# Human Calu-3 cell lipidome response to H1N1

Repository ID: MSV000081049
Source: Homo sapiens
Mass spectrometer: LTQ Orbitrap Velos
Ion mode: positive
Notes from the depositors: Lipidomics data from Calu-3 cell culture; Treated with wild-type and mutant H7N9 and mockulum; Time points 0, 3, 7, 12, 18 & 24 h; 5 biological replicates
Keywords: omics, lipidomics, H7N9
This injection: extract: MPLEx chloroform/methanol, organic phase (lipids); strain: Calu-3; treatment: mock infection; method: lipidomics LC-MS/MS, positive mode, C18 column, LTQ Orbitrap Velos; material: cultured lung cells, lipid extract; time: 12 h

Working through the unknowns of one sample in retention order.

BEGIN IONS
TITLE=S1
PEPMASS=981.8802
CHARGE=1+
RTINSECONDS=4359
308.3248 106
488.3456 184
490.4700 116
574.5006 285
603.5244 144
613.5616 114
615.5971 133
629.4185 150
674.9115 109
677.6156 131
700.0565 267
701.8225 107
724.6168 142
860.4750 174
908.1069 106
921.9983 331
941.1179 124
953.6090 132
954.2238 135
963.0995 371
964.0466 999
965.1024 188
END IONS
Ion formula probably C59H117N2O8+. This ion alone may not settle the call.

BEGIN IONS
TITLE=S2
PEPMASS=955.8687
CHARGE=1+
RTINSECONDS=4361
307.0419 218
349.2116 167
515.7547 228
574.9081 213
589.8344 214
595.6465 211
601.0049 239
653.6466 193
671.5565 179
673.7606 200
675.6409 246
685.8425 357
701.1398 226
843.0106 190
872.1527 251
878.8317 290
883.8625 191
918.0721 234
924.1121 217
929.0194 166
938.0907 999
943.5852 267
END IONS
Composition C62H115O6+; not identified further. A better scan would help confirm this.

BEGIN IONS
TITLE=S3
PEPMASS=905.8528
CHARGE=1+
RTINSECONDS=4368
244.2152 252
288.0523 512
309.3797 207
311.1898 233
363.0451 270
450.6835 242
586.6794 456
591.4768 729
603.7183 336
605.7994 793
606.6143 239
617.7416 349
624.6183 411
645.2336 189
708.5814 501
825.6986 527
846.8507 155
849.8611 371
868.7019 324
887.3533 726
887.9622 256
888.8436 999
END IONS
Ion formula probably C58H113O6+.
